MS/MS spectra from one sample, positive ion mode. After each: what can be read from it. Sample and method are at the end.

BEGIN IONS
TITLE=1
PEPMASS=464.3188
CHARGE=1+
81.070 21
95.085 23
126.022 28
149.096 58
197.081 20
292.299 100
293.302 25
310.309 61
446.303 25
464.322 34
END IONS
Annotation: Small ions: 95.085 C7H11+, 81.070 C6H9+. Retention time: 5.3 min.

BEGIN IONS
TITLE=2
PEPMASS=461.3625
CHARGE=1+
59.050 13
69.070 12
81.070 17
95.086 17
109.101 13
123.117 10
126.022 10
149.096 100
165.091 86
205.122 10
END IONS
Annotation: Fragment formulas: 165.091 C10H13O2+, 149.096 C10H13O+, 95.086 C7H11+, 81.070 C6H9+. Likely formula C29H48O4 ([M+H]+, ion C29H49O4+). Class: Prenol lipids. Estimated probability 0.89. Retention time: 5.3 min.
Candidates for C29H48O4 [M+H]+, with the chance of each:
13'-carboxy-alpha-tocopherol, Cc1c(C)c2c(c(C)c1O)CCC(C)(CCCC(C)CCCC(C)CCCC(C)C(=O)O)O2, p=25%
CC(=CCCC(C)(O)CCc1c(C)c(O)c(C)c(C)c1O)CCC=C(C)CCCC(C)(C)O, p=4%
other, p=71%

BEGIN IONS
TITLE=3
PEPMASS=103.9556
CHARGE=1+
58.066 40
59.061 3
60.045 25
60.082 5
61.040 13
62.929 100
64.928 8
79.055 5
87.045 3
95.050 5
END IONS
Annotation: No confident match or formula. Retention time: 5.3 min.

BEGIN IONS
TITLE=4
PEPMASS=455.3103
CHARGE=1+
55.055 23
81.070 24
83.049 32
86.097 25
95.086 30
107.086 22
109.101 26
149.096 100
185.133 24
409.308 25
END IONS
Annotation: Formula candidates: C24H43N2O6+ (score 0.68, explains 96%). The first would be C24H42N2O6 as [M+H]+. Assuming C24H43N2O6+: fragments: 149.096 C10H13O+, 83.049 C5H7O+. Retention time: 5.3 min.

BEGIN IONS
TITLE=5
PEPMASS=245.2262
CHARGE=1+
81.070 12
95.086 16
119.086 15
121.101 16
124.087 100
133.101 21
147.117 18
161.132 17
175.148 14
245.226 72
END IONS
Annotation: Composition C18H29+; not identified further. Estimated probability 1.00. Retention time: 5.3 min.
Candidates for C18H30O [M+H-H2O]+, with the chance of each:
octadeca-7,9,12,15-tetraen-6-ol, CCC=CCC=CCC=CC=CC(O)CCCCC, p=5%
other, p=95%

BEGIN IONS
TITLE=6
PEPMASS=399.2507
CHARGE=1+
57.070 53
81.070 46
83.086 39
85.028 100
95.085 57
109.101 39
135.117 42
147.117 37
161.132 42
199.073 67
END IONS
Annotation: Main product ions: 199.073 C6H16O5P+, 95.085 C7H11+, 85.028 C4H5O2+, 57.070 C4H9+. Likely Tri(butoxyethyl)phosphate, CCCCOCCOP(=O)(OCCOCCCC)OCCOCCCC (C18H39O7P, [M+H]+). Estimated probability 0.84. Retention time: 5.4 min.
Candidates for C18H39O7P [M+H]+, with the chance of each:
Tri(butoxyethyl)phosphate, CCCCOCCOP(=O)(OCCOCCCC)OCCOCCCC, p=84%
other, p=16%

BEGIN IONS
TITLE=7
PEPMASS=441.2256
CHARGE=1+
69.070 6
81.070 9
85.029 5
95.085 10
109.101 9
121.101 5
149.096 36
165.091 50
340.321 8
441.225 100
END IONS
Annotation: Ion formula probably C24H34NaO6+. Another ion of the same compound would help confirm this. Estimated probability 0.80. Retention time: 5.4 min.

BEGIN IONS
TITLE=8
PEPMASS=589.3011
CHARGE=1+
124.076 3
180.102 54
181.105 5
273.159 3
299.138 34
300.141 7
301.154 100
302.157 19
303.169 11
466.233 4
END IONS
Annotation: Assigned ions: 303.169 C17H23N2O3+, 301.154 C17H21N2O3+, 299.138 C17H19N2O3+, 180.102 C10H14NO2+. Likely formula C33H40N4O6 ([M+H]+, ion C33H41N4O6+). Class: Tetrapyrroles and derivatives. Estimated probability 0.96. Retention time: 5.4 min.
Candidates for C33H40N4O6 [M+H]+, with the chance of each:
C=CC1=C(C)C(Cc2[nH]c(Cc3[nH]c(CC4NC(=O)C(C)=C4C=C)c(C)c3CCC(=O)O)c(CCC(=O)O)c2C)NC1=O, p=30%
C=CC1=C(C)C(Cc2[nH]c(Cc3[nH]c(CC4NC(=O)C(C=C)=C4C)c(C)c3CCC(=O)O)c(CCC(=O)O)c2C)NC1=O (in silico), p=3%
other, p=67%

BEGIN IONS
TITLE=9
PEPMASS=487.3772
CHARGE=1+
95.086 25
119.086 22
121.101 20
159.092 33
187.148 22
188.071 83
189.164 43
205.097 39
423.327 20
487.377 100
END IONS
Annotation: Main product ions: 189.164 C14H21+, 187.148 C14H19+, 119.086 C9H11+, 95.086 C7H11+. Ion formula probably C31H51O4+. Estimated probability 0.69. Retention time: 5.4 min.

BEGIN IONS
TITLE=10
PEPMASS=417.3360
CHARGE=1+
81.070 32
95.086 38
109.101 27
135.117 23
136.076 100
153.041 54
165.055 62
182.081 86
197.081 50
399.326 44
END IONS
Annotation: Precursor loses H2O to 399.326. Fragments: 399.326 C27H43O2+, 165.055 C9H9O3+, 95.086 C7H11+, 81.070 C6H9+. Composition C27H45O3+; not identified further. Class: Steroids and steroid derivatives. Estimated probability 0.97. Retention time: 5.4 min.
Candidates, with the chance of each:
Calcitriol, C=C1C(=CC=C2CCCC3(C)C2CCC3C(C)CCCC(C)(C)O)CC(O)CC1O as [M+H]+, p=7%
3-hydroxy-5-cholestenoic acid, CC(CCCC(C)C1CCC2C3CC=C4CC(O)CCC4(C)C3CCC12C)C(=O)O as [M+H]+, p=6%
CC(CCC(O)C(C)C(=O)O)C1CCC2C3CCC4CC(O)CCC4(C)C3CCC12C as [M+H-H2O]+, p=3%
other, p=84%

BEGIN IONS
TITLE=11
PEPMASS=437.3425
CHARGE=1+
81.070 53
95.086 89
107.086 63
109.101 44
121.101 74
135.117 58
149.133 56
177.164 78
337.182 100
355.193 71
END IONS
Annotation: Assigned ions: 177.164 C13H21+, 149.133 C11H17+, 135.117 C10H15+, 121.101 C9H13+, 107.086 C8H11+, 95.086 C7H11+. Composition C30H45O2+; not identified further. Estimated probability 1.00. Retention time: 5.4 min.
Candidates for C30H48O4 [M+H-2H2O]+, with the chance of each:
Hederagenin, CC1(C)CCC2(C(=O)O)CCC3(C)C(=CCC4C5(C)CCC(O)C(C)(CO)C5CCC43C)C2C1, p=12%
other, p=88%

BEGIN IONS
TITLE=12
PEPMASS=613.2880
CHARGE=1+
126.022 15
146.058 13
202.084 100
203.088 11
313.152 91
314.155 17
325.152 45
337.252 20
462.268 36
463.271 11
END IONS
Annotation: Unassigned. Retention time: 5.4 min.

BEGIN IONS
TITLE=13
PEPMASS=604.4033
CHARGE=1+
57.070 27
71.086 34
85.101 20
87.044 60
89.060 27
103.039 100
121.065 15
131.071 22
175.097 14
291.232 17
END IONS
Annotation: Assigned ions: 103.039 C4H7O3+, 87.044 C4H7O2+. [M+NH4]+ of C31H54O10; a weak lead is CCCCCCCCCc1ccc(OCCOCCOCCOCCOCCOCCOCCOCC(=O)O)cc1 or something close to it. Class: Phenol ethers. Estimated probability 0.52. Retention time: 5.4 min.
Candidates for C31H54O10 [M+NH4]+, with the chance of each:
CCCCCCCCCc1ccc(OCCOCCOCCOCCOCCOCCOCCOCC(=O)O)cc1, p=39%
CCC(C)CCC(CC)c1ccc(OCCOCCOCCOCCOCCOCCOCCOCC(=O)O)cc1, p=5%
CCCCCCC(C)(C)c1ccc(OCCOCCOCCOCCOCCOCCOCCOCC(=O)O)cc1 (in silico), p=3%
other, p=53%

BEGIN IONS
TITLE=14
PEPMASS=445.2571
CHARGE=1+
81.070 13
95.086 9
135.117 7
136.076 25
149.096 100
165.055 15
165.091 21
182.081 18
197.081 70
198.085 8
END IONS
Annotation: Fragments: 197.081 C10H13O4+, 149.096 C10H13O+. Ion formula probably C26H37O6+. Estimated probability 0.57. Retention time: 5.5 min.

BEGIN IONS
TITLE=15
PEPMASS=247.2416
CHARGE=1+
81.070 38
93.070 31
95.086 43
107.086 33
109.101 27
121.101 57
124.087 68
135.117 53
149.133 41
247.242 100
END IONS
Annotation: Assigned ions: 135.117 C10H15+, 121.101 C9H13+, 95.086 C7H11+. Composition C18H31+; not identified further. Estimated probability 1.00. Retention time: 5.5 min.

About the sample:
Source: Mus musculus
MS platform: Q-Exactive
Study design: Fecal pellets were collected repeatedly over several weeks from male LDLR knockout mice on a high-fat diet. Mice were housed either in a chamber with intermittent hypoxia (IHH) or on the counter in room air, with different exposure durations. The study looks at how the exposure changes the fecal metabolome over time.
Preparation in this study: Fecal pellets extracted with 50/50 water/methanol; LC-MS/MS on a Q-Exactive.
Sample metadata: cage: 11; material: feces; setting: On counter; time: collection 5; treatment: room air control; genotype: LDLR knockout; dose: 4 weeks; latitude and longitude as deposited: 32.84 N, 117.26 W; extract: 50/50 water/methanol; medium: high-fat diet
Data set: Mouse Fecal Metabolites
MassIVE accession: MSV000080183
